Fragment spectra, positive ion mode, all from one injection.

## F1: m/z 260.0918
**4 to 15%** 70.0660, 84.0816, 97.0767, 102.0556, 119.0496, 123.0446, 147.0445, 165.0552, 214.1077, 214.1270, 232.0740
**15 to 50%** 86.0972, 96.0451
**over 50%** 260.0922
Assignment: Ion formula probably C14H14NO4+. Eluted at 6.4 min.

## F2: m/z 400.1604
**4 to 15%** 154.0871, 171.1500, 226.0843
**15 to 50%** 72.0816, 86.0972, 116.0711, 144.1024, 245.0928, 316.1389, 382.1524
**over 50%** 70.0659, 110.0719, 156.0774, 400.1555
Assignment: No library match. No confident formula. Neutral losses: H2O to 382.1524. By mass alone: 171.1500 C9H19N2O+, 156.0774 C6H10N3O2+, 154.0871 C8H12NO2+, 144.1024 C7H14NO2+, 116.0711 C5H10NO2+, 110.0719 C5H8N3+, 86.0972 C5H12N+, 72.0816 C4H10N+, 70.0659 C4H8N+. Possible markers: 110.0719 (histidine immonium), 86.0972 (leucine or isoleucine immonium), 70.0659 (proline immonium). Eluted at 6.4 min.

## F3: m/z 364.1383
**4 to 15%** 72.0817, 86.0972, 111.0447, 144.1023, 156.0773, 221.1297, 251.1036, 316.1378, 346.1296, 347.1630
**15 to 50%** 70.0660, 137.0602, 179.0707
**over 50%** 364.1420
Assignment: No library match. No confident formula. Neutral losses: H2O to 346.1296, CH4S to 316.1378. By mass alone: 156.0773 C6H10N3O2+, 144.1023 C7H14NO2+, 111.0447 C6H7O2+, 86.0972 C5H12N+, 72.0817 C4H10N+, 70.0660 C4H8N+. Possible markers: 86.0972 (leucine or isoleucine immonium), 70.0660 (proline immonium). Eluted at 6.4 min.

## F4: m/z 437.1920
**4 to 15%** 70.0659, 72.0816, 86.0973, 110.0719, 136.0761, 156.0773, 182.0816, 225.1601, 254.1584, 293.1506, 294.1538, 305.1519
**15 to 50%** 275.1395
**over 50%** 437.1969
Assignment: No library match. No confident formula. Neutral losses: C5H8O4 to 305.1519. By mass alone: 156.0773 C6H10N3O2+, 136.0761 C8H10NO+, 110.0719 C5H8N3+, 86.0973 C5H12N+, 72.0816 C4H10N+, 70.0659 C4H8N+. Possible markers: 136.0761 (tyrosine immonium), 110.0719 (histidine immonium), 86.0973 (leucine or isoleucine immonium). Eluted at 6.4 min.

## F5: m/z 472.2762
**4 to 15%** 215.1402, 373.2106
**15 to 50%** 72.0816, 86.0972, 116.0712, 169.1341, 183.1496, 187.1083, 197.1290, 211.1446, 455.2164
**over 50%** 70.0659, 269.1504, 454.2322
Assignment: Ion formula probably C21H38N5O7+. Eluted at 6.4 min.
Peak assignments: m/z 373.2106 C16H29N4O6+ (loss of C5H9NO); m/z 269.1504 C13H21N2O4+; m/z 215.1402 C10H19N2O3+; m/z 211.1446 C11H19N2O2+; m/z 197.1290 C10H17N2O2+; m/z 187.1083 C8H15N2O3+; m/z 183.1496 C10H19N2O+; m/z 169.1341 C9H17N2O+; m/z 116.0712 C5H10NO2+; m/z 86.0972 C5H12N+; m/z 72.0816 C4H10N+; m/z 70.0659 C4H8N+

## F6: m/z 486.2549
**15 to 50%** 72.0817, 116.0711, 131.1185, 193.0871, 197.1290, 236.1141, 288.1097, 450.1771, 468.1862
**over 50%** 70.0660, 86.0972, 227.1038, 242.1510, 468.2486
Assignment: Ion formula probably C21H36N5O8+. Eluted at 6.4 min.
Peak assignments: m/z 468.2486 C21H34N5O7+ (loss of H2O); m/z 288.1097 C12H18NO7+; m/z 242.1510 C11H20N3O3+; m/z 236.1141 C9H18NO6+; m/z 227.1038 C10H15N2O4+; m/z 197.1290 C10H17N2O2+; m/z 193.0871 C11H13O3+; m/z 131.1185 C6H15N2O+; m/z 116.0711 C5H10NO2+; m/z 86.0972 C5H12N+; m/z 72.0817 C4H10N+; m/z 70.0660 C4H8N+

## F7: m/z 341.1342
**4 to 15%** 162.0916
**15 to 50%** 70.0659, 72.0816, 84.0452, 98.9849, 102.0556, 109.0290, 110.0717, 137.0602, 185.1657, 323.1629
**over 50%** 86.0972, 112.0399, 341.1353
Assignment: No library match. No confident formula. By mass alone: 112.0399 C5H6NO2+, 110.0717 C5H8N3+, 109.0290 C6H5O2+, 102.0556 C4H8NO2+, 86.0972 C5H12N+, 84.0452 C4H6NO+, 72.0816 C4H10N+, 70.0659 C4H8N+. Possible markers: 110.0717 (histidine immonium), 86.0972 (leucine or isoleucine immonium), 84.0452 (glutamate or glutamine fragment). Eluted at 6.4 min.

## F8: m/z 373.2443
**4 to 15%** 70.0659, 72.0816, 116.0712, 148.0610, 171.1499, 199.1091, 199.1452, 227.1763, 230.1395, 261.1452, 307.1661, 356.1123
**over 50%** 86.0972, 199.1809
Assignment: C17H33N4O5+; most likely C17H32N4O5 as [M+H]+. No structure assigned. Eluted at 6.4 min.
Peak assignments: m/z 261.1452 C11H21N2O5+; m/z 230.1395 C11H20NO4+; m/z 227.1763 C12H23N2O2+; m/z 199.1809 C11H23N2O+; m/z 199.1452 C10H19N2O2+; m/z 199.1091 C9H15N2O3+; m/z 171.1499 C9H19N2O+; m/z 148.0610 C5H10NO4+; m/z 116.0712 C5H10NO2+; m/z 86.0972 C5H12N+; m/z 72.0816 C4H10N+; m/z 70.0659 C4H8N+
Candidates for C17H32N4O5 [M+H]+, with the chance of each: Ile-Ile-Gln, CCC(C)C(N)C(=O)NC(C(=O)NC(CCC(N)=O)C(=O)O)C(C)CC 0.08; Leu-Ile-Gln, CCC(C)C(NC(=O)C(N)CC(C)C)C(=O)NC(CCC(N)=O)C(=O)O 0.06; Leu-Leu-Gln, CC(C)CC(N)C(=O)NC(CC(C)C)C(=O)NC(CCC(N)=O)C(=O)O 0.04; not listed 0.82

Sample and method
Source given for the study: cereal vinegar sediment (food)
Acquired on: Q Exactive HF-X
Run details: material: cereal vinegar sediment; method: positive mode, HSS T3, Q Exactive HF-X; extract: 80% methanol
Project: LC-MS raw data for cereal vinegar sediments
MassIVE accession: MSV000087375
